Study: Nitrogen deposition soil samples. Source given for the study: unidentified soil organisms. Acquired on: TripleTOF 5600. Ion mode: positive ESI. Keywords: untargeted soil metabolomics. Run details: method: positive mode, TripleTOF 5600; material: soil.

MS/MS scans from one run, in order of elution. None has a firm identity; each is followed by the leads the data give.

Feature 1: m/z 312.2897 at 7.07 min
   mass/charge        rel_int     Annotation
       55.0563             17
       67.0567             20
       69.0719             33
       79.0529             11
       82.0663             11       C5H8N+
       83.0859              9       C6H11+
       86.0590             17
       89.0595             12
       91.0549             16        C7H7+
       93.0691             14        C7H9+
       94.0589              8
       95.0858             29       C7H11+
       96.0824              8
       97.1014             11       C7H13+
      107.0863             20       C8H11+
      108.0828             13
      109.0992              9
      119.0862             13       C9H11+
      135.1186             10
      264.2654             40
      277.2154             10
      294.2788            100 C19H36NO+ (H2O lost)
Assignment: C19H38NO2+; most likely C19H37NO2 as [M+H]+. No structure assigned.

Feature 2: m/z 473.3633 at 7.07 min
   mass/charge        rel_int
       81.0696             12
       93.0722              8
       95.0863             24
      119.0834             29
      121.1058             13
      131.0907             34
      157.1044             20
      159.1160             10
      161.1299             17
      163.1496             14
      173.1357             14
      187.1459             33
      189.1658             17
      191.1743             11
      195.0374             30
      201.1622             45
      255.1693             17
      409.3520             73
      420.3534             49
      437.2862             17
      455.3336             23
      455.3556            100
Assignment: Composition C30H49O4+; not identified further. Much of the strong signal is not assigned to this ion.

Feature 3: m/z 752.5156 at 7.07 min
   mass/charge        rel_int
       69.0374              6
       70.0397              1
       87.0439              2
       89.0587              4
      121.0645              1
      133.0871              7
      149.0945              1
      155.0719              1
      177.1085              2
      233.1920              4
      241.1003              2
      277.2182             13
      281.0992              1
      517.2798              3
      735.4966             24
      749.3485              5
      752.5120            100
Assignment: Composition C38H74NO13+; not identified further. This scan alone may not settle the call.

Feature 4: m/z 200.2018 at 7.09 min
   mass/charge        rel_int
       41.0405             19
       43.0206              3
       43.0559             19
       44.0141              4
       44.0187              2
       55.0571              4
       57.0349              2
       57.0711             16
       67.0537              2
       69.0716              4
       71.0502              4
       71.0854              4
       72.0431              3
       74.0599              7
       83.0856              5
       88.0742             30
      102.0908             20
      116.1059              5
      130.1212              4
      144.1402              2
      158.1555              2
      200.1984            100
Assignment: By mass alone: 83.0856 C6H11+, 74.0599 C3H8NO+, 71.0854 C5H11+, 71.0502 C4H7O+. Formula: undetermined. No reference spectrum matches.

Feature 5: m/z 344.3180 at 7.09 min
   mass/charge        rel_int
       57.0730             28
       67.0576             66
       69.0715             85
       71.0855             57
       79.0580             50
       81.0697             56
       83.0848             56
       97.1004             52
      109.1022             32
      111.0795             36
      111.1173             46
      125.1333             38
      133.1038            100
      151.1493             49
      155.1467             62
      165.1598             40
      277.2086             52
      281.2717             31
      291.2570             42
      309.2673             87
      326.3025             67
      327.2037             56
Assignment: Composition C20H42NO3+; not identified further. This scan alone may not settle the call. Much of the strong signal is not assigned to this ion.

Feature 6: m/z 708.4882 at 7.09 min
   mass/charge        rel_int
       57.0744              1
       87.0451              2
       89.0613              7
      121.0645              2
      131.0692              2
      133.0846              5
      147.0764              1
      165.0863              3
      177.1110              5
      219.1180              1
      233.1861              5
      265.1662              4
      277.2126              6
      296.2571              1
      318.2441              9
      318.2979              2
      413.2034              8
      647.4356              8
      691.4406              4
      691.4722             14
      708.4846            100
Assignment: By mass alone: 147.0764 C5H11N2O3+, 87.0451 C4H7O2+. Formula: undetermined. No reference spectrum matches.

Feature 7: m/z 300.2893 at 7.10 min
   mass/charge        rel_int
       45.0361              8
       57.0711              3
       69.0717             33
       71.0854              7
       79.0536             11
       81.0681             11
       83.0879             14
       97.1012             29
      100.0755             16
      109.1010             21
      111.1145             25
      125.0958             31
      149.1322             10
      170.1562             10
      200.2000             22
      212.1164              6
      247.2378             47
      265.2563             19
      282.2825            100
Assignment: C18H38NO2+; most likely C18H37NO2 as [M+H]+. No structure assigned.

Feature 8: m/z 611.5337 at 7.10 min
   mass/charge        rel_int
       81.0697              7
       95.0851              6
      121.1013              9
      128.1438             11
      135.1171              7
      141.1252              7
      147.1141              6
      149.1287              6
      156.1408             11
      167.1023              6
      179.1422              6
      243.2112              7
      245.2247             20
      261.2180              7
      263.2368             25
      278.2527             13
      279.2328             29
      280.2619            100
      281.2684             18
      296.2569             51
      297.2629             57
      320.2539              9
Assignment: By mass alone: 135.1171 C10H15+, 128.1438 C8H18N+, 121.1013 C9H13+, 95.0851 C7H11+, 81.0697 C6H9+. Formula: undetermined. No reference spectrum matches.

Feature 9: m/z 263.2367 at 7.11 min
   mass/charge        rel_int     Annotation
       55.0549             13        C4H7+
       67.0547             81        C5H7+
       77.0393             17        C6H5+
       79.0536             61        C6H7+
       81.0695            100        C6H9+
       91.0548             54        C7H7+
       93.0701             39        C7H9+
       95.0843             88
       97.1030             11
      105.0686             22
      107.0836             27
      109.1009             33       C8H13+
      119.0865             18       C9H11+
      121.1006             14       C9H13+
      123.1170             19       C9H15+
      133.1000             31
      147.1117             14
      161.1307             15
      163.1438             25
      203.1793             15 C15H23+ (C3H8O lost)
      245.2217             18
      263.2333             23
Assignment: Composition C18H31O+; not identified further. Class: Fatty Acyls.

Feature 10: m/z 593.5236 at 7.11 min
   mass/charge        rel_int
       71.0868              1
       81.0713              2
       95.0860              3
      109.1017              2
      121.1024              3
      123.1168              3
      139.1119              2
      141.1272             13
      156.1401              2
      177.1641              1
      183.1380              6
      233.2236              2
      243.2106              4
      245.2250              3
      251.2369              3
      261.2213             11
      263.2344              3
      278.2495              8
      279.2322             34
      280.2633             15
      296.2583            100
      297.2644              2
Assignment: Tentative formulas, best first: C36H69N2O4+ 0.64. Assuming C36H69N2O4+: fragment formulas: 296.2583 C18H34NO2+, 280.2633 C18H34NO+, 279.2322 C18H31O2+, 278.2495 C18H32NO+, 261.2213 C18H29O+, 243.2106 C18H27+, 183.1380 C11H19O2+, 141.1272 C9H17O+. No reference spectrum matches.

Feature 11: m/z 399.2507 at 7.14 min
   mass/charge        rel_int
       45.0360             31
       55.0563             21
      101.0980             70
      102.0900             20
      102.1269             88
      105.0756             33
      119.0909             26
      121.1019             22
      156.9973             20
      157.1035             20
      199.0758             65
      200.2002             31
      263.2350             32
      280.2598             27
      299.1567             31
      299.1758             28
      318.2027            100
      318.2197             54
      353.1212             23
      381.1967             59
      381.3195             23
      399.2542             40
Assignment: Composition C18H40O7P+; not identified further. This scan alone may not settle the call.

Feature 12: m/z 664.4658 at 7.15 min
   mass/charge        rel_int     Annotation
       87.0444              7      C4H7O2+
       89.0608             13      C4H9O2+
      133.0871             13     C6H13O3+
      233.1893             10     C16H25O+
      277.2168             13    C18H29O2+
      277.2340              7
      296.2559             40
      309.1962              6
      321.2590             10      C24H33+
      349.2370             16    C21H33O4+
      351.2486             16
      367.1296              7
      367.2153              6
      367.2496              6
      470.3316             14   C22H48NO9+
      618.5007              5
      629.3689              9
      646.4133              7
      647.4132              7
      647.4357             26 C34H63O11+ (NH3 lost)
      647.4602              7
      664.4670            100 C34H66NO11+ (precursor)
Assignment: Ion formula probably C34H66NO11+. This scan alone may not settle the call.

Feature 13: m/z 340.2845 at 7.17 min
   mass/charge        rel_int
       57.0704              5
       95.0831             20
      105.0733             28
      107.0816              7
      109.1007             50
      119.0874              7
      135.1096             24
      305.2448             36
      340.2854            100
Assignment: Composition C20H38NO3+; not identified further.

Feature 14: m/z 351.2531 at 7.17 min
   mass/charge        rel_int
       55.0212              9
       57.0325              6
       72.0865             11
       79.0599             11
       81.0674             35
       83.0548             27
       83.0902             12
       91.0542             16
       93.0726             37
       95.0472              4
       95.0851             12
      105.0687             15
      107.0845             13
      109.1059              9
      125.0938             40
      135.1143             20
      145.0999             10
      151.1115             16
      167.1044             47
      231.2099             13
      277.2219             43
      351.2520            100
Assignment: Composition C21H35O4+; not identified further. Much of the strong signal is not assigned to this ion.

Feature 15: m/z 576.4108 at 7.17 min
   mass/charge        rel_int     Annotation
       45.0401              8
       89.0603             23      C4H9O2+
      121.0654              8       C8H9O+
      131.0576             11
      133.0857             20     C6H13O3+
      161.0599             18     C10H9O2+
      163.0715              7
      165.0898             14
      177.1107             11
      179.0712             19    C10H11O3+
      193.0859             52    C11H13O3+
      233.1876             31
      263.0943              9
      277.2142             53
      281.2932             32
      291.0997             17
      321.2417             16
      323.1248             13
      393.1671              7
      425.2079             19
      447.2560             30
      559.3821            100 C30H55O9+ (NH3 lost)
Assignment: C30H58NO9+; most likely C30H54O9 as [M+NH4]+. No structure assigned. This scan alone may not settle the call.
Candidates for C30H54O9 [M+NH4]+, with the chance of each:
  Anapoe-X-114, CC(C)(C)CC(C)(C)c1ccc(OCCOCCOCCOCCOCCOCCOCCOCCO)cc1 0.37
  CCCCCCCCc1ccc(OCCOCCOCCOCCOCCOCCOCCOCCO)cc1 0.06
  not listed 0.57

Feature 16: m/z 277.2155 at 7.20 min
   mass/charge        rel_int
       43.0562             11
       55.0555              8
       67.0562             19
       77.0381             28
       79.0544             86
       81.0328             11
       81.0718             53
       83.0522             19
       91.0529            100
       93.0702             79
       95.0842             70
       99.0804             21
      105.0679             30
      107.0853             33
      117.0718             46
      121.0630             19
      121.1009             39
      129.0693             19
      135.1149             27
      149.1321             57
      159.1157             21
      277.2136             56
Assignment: By mass alone: 149.1321 C11H17+, 121.1009 C9H13+, 107.0853 C8H11+, 93.0702 C7H9+, 79.0544 C6H7+, 77.0381 C6H5+. Formula: undetermined. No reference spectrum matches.

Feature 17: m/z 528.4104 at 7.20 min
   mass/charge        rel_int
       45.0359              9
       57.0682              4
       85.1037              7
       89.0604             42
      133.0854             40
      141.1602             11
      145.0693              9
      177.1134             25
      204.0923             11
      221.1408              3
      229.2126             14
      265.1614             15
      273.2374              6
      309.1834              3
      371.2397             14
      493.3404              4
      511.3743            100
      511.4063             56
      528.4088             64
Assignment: Ion formula probably C26H58NO9+.

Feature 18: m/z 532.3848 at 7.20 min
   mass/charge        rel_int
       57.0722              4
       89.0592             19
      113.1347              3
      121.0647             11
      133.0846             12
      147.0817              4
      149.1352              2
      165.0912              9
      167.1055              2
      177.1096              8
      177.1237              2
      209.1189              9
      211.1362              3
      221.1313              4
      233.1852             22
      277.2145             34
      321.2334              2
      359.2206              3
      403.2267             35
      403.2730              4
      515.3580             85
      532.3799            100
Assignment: Precursor loses NH3 to 515.3580. By mass alone: 89.0592 C4H9O2+. Formula: undetermined. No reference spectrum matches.

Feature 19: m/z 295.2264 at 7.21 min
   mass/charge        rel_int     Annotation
       43.0566             21
       67.0544             44        C5H7+
       69.0707             21        C5H9+
       71.0844             30
       77.0388             23        C6H5+
       79.0548             48        C6H7+
       81.0696             51        C6H9+
       83.0499             18       C5H7O+
       91.0541             57        C7H7+
       93.0699             54        C7H9+
       95.0853             56       C7H11+
       97.0637             19
       99.0810             18      C6H11O+
      105.0685             27
      107.0835             51
      109.1008             18       C8H13+
      121.0995             33
      133.1005             22      C10H13+
      135.1150             32
      151.1112             30     C10H15O+
      179.1406            100
      277.2152             44 C18H29O2+ (H2O lost)
Assignment: Composition C18H31O3+; not identified further.

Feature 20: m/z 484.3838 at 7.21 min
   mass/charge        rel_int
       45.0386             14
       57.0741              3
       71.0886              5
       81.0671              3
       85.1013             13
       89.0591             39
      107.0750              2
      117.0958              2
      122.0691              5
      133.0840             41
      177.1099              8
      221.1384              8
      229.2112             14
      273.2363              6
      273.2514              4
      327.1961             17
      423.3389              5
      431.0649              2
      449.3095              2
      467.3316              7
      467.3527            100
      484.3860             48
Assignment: Composition C24H54NO8+; not identified further. This scan alone may not settle the call.

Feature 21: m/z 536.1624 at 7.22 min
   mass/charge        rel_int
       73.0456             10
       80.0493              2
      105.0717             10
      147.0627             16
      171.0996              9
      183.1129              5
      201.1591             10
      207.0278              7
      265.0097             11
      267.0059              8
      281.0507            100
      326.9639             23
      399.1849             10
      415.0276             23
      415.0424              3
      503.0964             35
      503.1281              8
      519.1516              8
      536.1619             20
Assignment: Likely siloxane background ion. This scan alone may not settle the call.

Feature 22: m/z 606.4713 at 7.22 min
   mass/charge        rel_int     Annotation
       99.0784              4
      123.0794             17
      135.1164              4      C10H15+
      161.1320             10      C12H17+
      179.1419             25
      277.2158            100    C18H29O2+
      295.2253             45    C18H31O3+
      295.2378             13
Assignment: Ion formula probably C36H64NO6+.
